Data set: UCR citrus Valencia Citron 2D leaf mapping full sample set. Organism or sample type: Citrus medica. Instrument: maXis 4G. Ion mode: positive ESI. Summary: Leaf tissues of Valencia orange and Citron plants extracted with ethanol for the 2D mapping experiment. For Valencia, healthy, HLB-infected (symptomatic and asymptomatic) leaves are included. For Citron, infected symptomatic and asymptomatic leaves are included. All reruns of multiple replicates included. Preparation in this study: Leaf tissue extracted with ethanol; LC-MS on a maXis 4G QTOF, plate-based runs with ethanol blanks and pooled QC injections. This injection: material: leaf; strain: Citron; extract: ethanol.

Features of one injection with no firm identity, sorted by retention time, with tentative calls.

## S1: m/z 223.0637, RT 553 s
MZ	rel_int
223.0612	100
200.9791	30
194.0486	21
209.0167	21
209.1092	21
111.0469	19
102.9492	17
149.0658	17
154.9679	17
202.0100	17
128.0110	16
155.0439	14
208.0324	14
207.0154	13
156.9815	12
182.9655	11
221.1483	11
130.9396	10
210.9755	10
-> Reads as siloxane background ion. This scan alone may not settle the call. Confidence 0.93.

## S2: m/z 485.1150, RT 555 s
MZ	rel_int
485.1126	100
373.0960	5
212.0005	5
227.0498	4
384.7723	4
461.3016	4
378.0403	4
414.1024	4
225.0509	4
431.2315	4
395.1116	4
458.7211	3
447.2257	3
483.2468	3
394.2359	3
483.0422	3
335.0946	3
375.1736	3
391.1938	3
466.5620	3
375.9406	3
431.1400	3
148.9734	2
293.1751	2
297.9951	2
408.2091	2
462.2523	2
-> Tentative composition C23H21F3N2NaO3S+. This ion alone may not settle the call.

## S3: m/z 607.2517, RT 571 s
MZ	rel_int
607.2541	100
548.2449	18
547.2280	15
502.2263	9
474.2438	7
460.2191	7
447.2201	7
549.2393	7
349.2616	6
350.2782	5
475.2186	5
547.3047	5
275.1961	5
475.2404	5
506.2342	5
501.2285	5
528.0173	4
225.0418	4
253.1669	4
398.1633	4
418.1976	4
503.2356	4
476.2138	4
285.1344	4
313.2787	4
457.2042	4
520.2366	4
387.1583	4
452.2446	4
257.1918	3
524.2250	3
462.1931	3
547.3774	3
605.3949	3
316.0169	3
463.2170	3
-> Tentative composition C32H40NaO10+.

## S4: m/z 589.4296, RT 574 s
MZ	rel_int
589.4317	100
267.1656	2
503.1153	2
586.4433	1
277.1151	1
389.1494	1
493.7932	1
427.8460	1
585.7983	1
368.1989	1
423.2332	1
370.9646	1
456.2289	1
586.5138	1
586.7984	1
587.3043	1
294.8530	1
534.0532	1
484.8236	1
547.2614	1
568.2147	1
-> Composition C30H62NaO9+; not identified further. This ion alone may not settle the call.

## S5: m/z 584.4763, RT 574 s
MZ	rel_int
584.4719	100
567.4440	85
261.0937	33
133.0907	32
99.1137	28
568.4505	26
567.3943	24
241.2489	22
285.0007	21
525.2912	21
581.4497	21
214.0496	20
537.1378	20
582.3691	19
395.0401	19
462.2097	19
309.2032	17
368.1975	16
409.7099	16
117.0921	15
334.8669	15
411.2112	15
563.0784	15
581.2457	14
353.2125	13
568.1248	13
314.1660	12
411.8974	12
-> Tentative composition C30H66NO9+. This scan alone may not settle the call. Some main peaks are unassigned, so the spectrum may be mixed.

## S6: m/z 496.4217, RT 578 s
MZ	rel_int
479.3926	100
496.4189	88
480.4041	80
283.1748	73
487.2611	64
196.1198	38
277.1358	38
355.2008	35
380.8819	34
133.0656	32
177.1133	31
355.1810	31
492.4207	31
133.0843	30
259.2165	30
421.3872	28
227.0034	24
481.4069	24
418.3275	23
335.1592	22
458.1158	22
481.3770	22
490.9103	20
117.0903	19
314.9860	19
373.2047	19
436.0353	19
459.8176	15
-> Tentative composition C26H58NO7+.

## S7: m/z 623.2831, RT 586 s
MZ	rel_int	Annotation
623.2831	100	precursor
551.2677	13	C33H35N4O4+ loss of C3H4O2
549.2403	11	C34H33N2O5+ loss of C2H6N2O
432.2039	9	C29H26N3O+
621.2552	8
266.9045	6
431.2227	6
577.2628	6
606.2770	6
160.9826	6	C3HN2O6+
554.2736	6
271.2585	6
461.2224	6	C31H29N2O2+
394.2086	5
339.0708	5	C16H11N4O5+
461.2438	5
551.3201	5
168.0390	5	C6H6N3O3+
399.1714	5
473.1844	5
476.2272	5
536.2372	5	C34H34NO5+ loss of C2H5N3O
608.2607	5
186.9583	5
440.0272	5
285.2125	4
311.0546	4
418.2294	4
504.2531	4	C34H34NO3+
368.2069	4	C19H30NO6+
422.2586	4	C29H32N3+
434.4576	4
532.2449	4
546.2414	4	C34H32N3O4+ loss of C2H7NO2
553.0497	4
147.0433	4	C9H7O2+
-> Tentative composition C36H39N4O6+. This scan alone may not settle the call. Confidence 0.74.

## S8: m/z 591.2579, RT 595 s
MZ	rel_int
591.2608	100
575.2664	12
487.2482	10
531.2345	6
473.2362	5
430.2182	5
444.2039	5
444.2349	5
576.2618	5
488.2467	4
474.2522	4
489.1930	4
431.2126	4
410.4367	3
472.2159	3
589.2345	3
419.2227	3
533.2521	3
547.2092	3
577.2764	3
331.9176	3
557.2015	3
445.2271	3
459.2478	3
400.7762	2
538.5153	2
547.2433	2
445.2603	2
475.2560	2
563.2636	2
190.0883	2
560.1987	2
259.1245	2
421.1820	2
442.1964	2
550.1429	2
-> Mass differences fit CO to 563.2636, C2H4O2 to 531.2345.

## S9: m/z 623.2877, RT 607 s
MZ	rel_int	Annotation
623.2886	100	precursor
605.2816	11
559.2407	8
550.2575	7	C35H36NO5+ loss of CH3N3O
521.2258	5
531.2478	4	C31H35N2O6+ loss of C5H4N2
551.2601	4	C33H35N4O4+ loss of C3H4O2
606.2810	3
461.2083	3
462.2080	3
577.2406	3	C34H33N4O5+ loss of C2H6O
489.2225	3	C30H33O6+
513.2258	3
391.1979	3
463.2285	2
477.2454	2	C27H33N4O4+
476.2010	2	C35H26NO+
478.2378	2	C32H32NO3+
475.2148	2
485.2354	2
549.2615	2
376.1756	2	C20H26NO6+
407.2265	2	C20H31N4O5+
491.2477	2
552.2699	2	C35H38NO5+ loss of CHN3O
433.2338	2
452.2421	2	C27H34NO5+
500.2131	2	C29H30N3O5+
517.2282	2	C30H33N2O6+
548.2557	2	C34H34N3O4+ loss of C2H5NO2
607.2934	2
422.2503	2
516.2660	2	C34H34N3O2+
430.1823	2
419.1916	1	C20H27N4O6+
462.1547	1
-> Tentative composition C36H39N4O6+. This scan alone may not settle the call. Confidence 0.79.

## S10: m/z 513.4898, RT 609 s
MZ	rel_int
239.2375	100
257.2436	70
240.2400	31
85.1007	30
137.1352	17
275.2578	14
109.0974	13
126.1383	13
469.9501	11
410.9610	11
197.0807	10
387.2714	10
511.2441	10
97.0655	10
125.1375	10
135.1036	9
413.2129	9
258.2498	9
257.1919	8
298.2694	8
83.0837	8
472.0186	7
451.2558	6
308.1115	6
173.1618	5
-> Composition C32H65O4+; not identified further. This scan alone may not settle the call. Some main peaks are unassigned, so the spectrum may be mixed.

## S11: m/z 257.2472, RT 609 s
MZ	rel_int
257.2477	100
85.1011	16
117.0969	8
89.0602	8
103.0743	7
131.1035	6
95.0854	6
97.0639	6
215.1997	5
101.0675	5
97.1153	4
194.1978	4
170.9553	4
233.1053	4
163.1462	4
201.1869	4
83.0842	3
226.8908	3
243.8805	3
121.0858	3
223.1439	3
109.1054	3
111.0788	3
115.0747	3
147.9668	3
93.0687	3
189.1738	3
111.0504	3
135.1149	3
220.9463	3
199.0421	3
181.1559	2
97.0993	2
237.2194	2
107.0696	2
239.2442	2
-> Composition C16H33O2+; not identified further.

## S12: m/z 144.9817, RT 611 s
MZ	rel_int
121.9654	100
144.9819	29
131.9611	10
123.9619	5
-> Reads as inorganic or metal-containing ion. Confidence 0.80.

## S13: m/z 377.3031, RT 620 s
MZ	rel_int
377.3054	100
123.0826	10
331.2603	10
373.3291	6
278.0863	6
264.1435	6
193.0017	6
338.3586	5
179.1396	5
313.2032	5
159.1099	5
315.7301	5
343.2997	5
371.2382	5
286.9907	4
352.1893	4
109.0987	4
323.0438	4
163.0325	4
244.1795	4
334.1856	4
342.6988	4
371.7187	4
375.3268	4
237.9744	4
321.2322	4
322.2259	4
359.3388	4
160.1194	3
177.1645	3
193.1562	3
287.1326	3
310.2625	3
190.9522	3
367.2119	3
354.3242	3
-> Tentative composition C24H41O3+. This scan alone may not settle the call.

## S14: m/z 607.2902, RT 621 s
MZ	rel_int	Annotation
607.2898	100	precursor
533.2478	16
447.2143	11
535.2739	8
461.2281	8	C29H33O5+
460.2260	7	C32H30NO2+
536.2761	7	C35H38NO4+ loss of CHN3O
445.2034	6
448.2223	5
534.2526	5
419.2250	5
433.1997	4
446.2068	3
431.1837	3
505.2234	3	C31H29N4O3+
419.1866	3
578.2541	3
417.2086	2
432.1968	2	C30H26NO2+
445.2316	2
489.2606	2
491.2353	2
474.2335	2	C28H32N3O4+
507.2653	2	C33H35N2O3+
506.2214	2	C35H28N3O+
519.2336	2	C32H31N4O3+ loss of C4H8O2
431.2221	2
462.2391	2
434.2076	1
459.2170	1
490.2578	1	C30H36NO5+
518.2292	1	C34H32NO4+ loss of C2H7N3O
508.2744	1
418.2155	1	C30H28NO+
517.2256	1	C32H29N4O3+ loss of C4H10O2
401.1724	1
-> C36H39N4O5+; most likely C36H38N4O5 as [M+H]+. No structure assigned. Confidence 0.79.

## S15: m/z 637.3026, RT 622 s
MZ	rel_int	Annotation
637.2966	100	precursor
550.2534	39	C35H36NO5+ loss of C2H5N3O
531.2471	39
477.2227	37
476.2226	33	C32H30NO3+
560.2400	26	C36H34NO5+ loss of CH7N3O
559.2282	24	C34H31N4O4+ loss of C3H10O2
549.2463	23	C33H33N4O4+ loss of C4H8O2
460.2255	23
489.2262	19
393.1960	16	C27H25N2O+
473.0243	15
211.0521	14
366.9090	14
521.2544	14	C32H33N4O3+
463.2015	13
422.2304	13
544.4394	13
419.9751	12
487.2410	12
591.2637	12
442.2150	12
462.2325	12
329.1911	11	C24H25O+
444.9017	11
591.2180	11
532.2118	10	C34H30NO5+
503.2436	10
522.2690	10
541.2061	10
594.2698	10
485.2310	9
510.9903	9
375.1603	9
417.1338	9
459.1773	9
-> Tentative composition C37H41N4O6+. Class: Tetrapyrroles and derivatives. Confidence 0.57.
Candidates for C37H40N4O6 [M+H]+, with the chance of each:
  C=Cc1c2[nH]c(c1C)C=C1NC(=C3c4[nH]c(c(C)c4C(=O)C3C(=O)OC)C=c3[nH]c(c(C=O)c3CC)=C2)C(CCC(=O)OCC)C1C: 34%
  none of these: 66%

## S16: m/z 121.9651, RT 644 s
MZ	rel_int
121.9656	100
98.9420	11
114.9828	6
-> Reads as inorganic or metal-containing ion. Confidence 0.80.
